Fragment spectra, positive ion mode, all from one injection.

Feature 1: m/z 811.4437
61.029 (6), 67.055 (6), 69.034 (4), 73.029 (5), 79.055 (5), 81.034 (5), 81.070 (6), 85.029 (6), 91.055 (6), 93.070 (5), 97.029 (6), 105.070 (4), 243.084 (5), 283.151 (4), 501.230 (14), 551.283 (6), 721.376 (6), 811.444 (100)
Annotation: Assigned ions: 551.283 C27H44NaO10+, 501.230 C22H38NaO11+, 85.029 C4H5O2+. Ion formula probably C40H68NaO15+. Estimated probability 0.56. Collision energy 27.5.

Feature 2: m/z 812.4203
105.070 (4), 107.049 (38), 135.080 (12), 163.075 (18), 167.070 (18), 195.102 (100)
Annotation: Small ions: 135.080 C9H11O+, 107.049 C7H7O+. No confident formula. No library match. Collision energy 27.5.

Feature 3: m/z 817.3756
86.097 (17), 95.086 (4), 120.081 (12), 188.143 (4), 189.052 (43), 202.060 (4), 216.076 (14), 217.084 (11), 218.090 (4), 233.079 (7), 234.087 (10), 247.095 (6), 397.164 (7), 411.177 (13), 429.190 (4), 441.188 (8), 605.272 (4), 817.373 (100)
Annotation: Small ions: 120.081 C8H10N+, 95.086 C7H11+, 86.097 C5H12N+. Possible markers: 120.081 (phenylalanine immonium), 86.097 (leucine or isoleucine immonium). No confident formula. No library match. Collision energy 27.5.

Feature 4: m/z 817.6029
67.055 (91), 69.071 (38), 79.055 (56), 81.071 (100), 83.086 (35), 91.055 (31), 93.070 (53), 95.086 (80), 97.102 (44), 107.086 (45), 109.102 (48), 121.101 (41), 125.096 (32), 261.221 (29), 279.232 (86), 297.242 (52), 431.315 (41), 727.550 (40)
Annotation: Small ions: 109.102 C8H13+, 95.086 C7H11+, 93.070 C7H9+, 81.071 C6H9+, 79.055 C6H7+. No confident formula. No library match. Collision energy 27.5.

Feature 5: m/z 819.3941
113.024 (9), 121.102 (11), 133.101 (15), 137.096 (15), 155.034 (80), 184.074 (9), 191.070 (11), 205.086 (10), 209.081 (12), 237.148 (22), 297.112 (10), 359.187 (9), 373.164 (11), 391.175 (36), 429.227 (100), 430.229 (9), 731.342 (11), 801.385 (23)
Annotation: Mass differences fit H2O to 801.385. Small ions: 137.096 C9H13O+, 133.101 C10H13+, 121.102 C9H13+, 113.024 C5H5O3+. No confident formula. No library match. Collision energy 27.5.

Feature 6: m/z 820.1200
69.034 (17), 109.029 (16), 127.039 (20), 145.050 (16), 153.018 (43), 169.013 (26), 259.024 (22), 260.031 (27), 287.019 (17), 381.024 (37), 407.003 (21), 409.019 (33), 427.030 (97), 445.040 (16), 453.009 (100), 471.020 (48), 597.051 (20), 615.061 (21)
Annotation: Fragments: 615.061 C27H19O17+, 471.020 C21H11O13+, 427.030 C20H11O11+, 259.024 C13H7O6+, 169.013 C7H5O5+, 153.018 C7H5O4+. Tentatively O=C(OC1OC2COC(=O)c3cc(Oc4c(C(=O)O)cc(O)c(O)c4O)c(O)c(O)c3-c3c(cc(O)c(O)c3O)C(=O)OC(C2O)C1O)c1cc(O)c(O)c(O)c1 or a related isomer (C34H26O23, [M+NH4]+). Estimated probability 0.51. Collision energy 27.5.

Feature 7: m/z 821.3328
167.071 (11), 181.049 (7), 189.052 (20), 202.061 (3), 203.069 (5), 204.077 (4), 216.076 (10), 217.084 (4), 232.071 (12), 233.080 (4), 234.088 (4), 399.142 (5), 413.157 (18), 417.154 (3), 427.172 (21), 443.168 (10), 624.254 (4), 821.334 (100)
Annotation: No confident formula. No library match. Collision energy 27.5.

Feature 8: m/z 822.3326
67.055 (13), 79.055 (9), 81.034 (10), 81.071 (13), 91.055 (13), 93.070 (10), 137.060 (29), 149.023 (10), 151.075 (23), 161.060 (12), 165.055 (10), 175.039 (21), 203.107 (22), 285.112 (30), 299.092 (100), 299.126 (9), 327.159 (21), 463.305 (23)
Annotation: Small ions: 93.070 C7H9+, 91.055 C7H7+, 81.071 C6H9+, 81.034 C5H5O+, 79.055 C6H7+. No confident formula. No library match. Collision energy 27.5.

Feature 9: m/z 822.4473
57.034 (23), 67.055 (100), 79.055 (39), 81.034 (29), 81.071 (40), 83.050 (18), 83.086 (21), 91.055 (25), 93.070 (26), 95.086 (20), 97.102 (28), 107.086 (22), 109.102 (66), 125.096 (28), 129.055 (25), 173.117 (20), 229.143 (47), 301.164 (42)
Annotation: Small ions: 109.102 C8H13+, 97.102 C7H13+, 81.071 C6H9+, 81.034 C5H5O+, 79.055 C6H7+. No confident formula. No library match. Collision energy 27.5.

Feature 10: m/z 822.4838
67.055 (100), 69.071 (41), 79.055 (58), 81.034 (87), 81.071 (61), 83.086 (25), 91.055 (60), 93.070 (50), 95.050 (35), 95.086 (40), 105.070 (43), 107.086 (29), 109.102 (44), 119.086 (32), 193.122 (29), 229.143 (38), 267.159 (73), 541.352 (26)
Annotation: Small ions: 93.070 C7H9+, 91.055 C7H7+, 81.071 C6H9+, 81.034 C5H5O+, 79.055 C6H7+. Possible markers: 91.055 (benzyl or tropylium). No confident formula. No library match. Collision energy 27.5.

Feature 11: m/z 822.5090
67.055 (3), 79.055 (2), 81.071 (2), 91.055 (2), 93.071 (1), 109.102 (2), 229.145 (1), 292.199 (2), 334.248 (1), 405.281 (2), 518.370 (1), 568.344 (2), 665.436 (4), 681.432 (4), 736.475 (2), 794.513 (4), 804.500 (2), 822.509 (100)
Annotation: Mass differences fit H2O to 804.500. Small ions: 109.102 C8H13+, 93.071 C7H9+, 91.055 C7H7+, 79.055 C6H7+. Possible markers: 91.055 (benzyl or tropylium). No confident formula. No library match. Collision energy 27.5.

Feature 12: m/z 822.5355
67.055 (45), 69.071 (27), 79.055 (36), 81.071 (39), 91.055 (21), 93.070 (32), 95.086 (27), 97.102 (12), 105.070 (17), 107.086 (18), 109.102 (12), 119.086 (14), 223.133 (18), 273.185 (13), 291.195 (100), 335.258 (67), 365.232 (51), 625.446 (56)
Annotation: Fragment formulas: 625.446 C39H61O6+, 335.258 C21H35O3+, 291.195 C18H27O3+. Ion C45H76NO12+, likely [M+NH4]+ of C45H72O12; structure open. Estimated probability 0.74. Collision energy 27.5.

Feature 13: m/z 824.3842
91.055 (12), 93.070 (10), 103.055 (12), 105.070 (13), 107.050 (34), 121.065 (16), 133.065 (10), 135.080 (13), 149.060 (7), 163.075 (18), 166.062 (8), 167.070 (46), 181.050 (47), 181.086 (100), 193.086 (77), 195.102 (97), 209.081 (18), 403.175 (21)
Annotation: Small ions: 135.080 C9H11O+, 121.065 C8H9O+, 107.050 C7H7O+, 105.070 C8H9+, 91.055 C7H7+. No confident formula. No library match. Collision energy 27.5.

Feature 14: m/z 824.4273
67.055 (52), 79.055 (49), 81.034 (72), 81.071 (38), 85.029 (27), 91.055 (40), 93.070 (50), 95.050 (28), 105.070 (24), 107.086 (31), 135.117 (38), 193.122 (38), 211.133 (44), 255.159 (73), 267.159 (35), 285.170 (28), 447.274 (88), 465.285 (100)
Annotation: Fragment formulas: 465.285 C26H41O7+, 447.274 C26H39O6+, 255.159 C14H23O4+, 81.034 C5H5O+. Ion C38H66NO18+, likely [M+NH4]+ of C38H62O18; structure open. Estimated probability 0.86. Collision energy 27.5.

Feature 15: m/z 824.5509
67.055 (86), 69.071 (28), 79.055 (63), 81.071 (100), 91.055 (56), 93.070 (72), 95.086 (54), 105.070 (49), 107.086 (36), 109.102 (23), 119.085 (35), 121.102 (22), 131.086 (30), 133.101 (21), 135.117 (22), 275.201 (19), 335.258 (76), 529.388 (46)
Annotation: Small ions: 95.086 C7H11+, 93.070 C7H9+, 91.055 C7H7+, 81.071 C6H9+, 79.055 C6H7+. Possible markers: 91.055 (benzyl or tropylium). No confident formula. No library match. Collision energy 27.5.

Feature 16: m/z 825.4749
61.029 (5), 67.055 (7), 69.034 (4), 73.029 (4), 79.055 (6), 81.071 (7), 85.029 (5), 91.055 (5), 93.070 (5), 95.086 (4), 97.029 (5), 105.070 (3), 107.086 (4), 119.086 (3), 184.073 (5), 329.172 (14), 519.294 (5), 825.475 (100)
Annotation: Small ions: 97.029 C5H5O2+, 93.070 C7H9+, 91.055 C7H7+, 85.029 C4H5O2+, 81.071 C6H9+. Possible markers: 91.055 (benzyl or tropylium). No confident formula. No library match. Collision energy 27.5.

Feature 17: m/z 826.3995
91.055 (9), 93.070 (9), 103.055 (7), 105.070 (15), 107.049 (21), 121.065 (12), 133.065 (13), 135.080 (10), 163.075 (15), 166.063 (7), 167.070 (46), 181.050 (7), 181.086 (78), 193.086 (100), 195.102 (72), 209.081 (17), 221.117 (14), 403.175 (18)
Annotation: Small ions: 135.080 C9H11O+, 121.065 C8H9O+, 107.049 C7H7O+, 105.070 C8H9+, 91.055 C7H7+. No confident formula. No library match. Collision energy 27.5.

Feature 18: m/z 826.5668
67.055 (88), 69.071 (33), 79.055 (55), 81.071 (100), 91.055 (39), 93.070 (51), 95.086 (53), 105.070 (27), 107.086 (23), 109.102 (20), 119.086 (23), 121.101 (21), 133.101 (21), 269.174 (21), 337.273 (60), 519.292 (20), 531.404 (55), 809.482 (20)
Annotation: Small ions: 105.070 C8H9+, 95.086 C7H11+, 93.070 C7H9+, 91.055 C7H7+, 81.071 C6H9+. Possible markers: 91.055 (benzyl or tropylium). No confident formula. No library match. Collision energy 27.5.

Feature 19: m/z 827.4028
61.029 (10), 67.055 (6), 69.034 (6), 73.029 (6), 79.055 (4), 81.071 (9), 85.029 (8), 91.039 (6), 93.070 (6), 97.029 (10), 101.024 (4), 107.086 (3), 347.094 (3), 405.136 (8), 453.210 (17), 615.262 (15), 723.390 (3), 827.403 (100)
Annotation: Fragment formulas: 615.262 C27H44NaO14+, 453.210 C21H34NaO9+. Ion formula probably C39H64NaO17+. Estimated probability 0.61. Collision energy 27.5.

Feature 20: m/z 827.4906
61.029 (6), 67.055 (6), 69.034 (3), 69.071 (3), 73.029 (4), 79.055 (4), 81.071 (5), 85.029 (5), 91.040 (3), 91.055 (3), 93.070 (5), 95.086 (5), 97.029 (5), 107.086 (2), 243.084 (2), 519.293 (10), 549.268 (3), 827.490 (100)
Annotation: Main product ions: 519.293 C27H44NaO8+, 81.071 C6H9+, 67.055 C5H7+, 61.029 C2H5O2+. Ion C45H72NaO12+, likely [M+Na]+ of C45H72O12; structure open. Estimated probability 0.78. Collision energy 27.5.

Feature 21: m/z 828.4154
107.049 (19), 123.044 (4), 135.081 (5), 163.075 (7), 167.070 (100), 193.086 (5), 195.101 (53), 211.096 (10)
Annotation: Small ions: 135.081 C9H11O+, 107.049 C7H7O+. No confident formula. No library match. Collision energy 27.5.

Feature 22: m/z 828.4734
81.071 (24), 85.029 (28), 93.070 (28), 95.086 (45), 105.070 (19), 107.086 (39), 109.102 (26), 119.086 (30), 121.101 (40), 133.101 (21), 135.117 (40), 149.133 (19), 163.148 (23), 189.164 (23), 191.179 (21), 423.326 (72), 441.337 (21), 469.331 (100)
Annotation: Assigned ions: 469.331 C30H45O4+, 423.326 C29H43O2+, 121.101 C9H13+, 95.086 C7H11+. Likely CC1CCC2(C(=O)OC3OC(CO)C(O)C(O)C3O)CCC3(C(=O)O)C(=CCC4C5(C)CCC(OC6OC(CO)C(O)C(O)C6O)C(C)(C)C5CCC43C)C2C1C or a close isomer (C42H66O15, [M+NH4]+). Estimated probability 0.82. Collision energy 27.5.
Chance of each structure for C42H66O15 [M+NH4]+: CC1CCC2(C(=O)OC3OC(CO)C(O)C(O)C3O)CCC3(C(=O)O)C(=CCC4C5(C)CCC(OC6OC(CO)C(O)C(O)C6O)C(C)(C)C5CCC43C)C2C1C, p=20% | CC1(C)CCC2(C(=O)O)CCC3(C(=O)OC4OC(CO)C(O)C(O)C4O)C(=CCC4C5(C)CCC(OC6OC(CO)C(O)C(O)C6O)C(C)(C)C5CCC43C)C2C1, p=8% | other, p=72%

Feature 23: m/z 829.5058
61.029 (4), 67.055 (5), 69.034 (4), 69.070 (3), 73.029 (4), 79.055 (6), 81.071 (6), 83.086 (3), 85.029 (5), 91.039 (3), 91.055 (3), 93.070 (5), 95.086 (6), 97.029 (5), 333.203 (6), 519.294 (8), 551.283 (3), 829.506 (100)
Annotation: Small ions: 97.029 C5H5O2+, 95.086 C7H11+, 93.070 C7H9+, 81.071 C6H9+, 79.055 C6H7+. No confident formula. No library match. Collision energy 27.5.

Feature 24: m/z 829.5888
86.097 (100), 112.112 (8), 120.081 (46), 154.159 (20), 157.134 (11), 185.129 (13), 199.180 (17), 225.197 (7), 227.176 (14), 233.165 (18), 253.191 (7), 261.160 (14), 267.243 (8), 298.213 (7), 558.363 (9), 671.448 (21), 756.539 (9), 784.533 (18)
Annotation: Mass differences fit C2H7N to 784.533. Small ions: 157.134 C8H17N2O+, 154.159 C10H20N+, 120.081 C8H10N+, 112.112 C7H14N+, 86.097 C5H12N+. Possible markers: 120.081 (phenylalanine immonium), 86.097 (leucine or isoleucine immonium). No confident formula. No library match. Collision energy 27.5.

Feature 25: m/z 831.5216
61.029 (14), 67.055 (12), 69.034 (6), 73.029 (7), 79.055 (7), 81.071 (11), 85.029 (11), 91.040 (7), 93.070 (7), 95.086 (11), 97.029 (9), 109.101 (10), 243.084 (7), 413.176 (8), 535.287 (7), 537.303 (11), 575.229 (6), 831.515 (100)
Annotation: Small ions: 109.101 C8H13+, 97.029 C5H5O2+, 95.086 C7H11+, 85.029 C4H5O2+, 81.071 C6H9+. No confident formula. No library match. Collision energy 27.5.

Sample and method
Study organism: Callistemon rigidus
MS platform: Q Exactive
Dataset: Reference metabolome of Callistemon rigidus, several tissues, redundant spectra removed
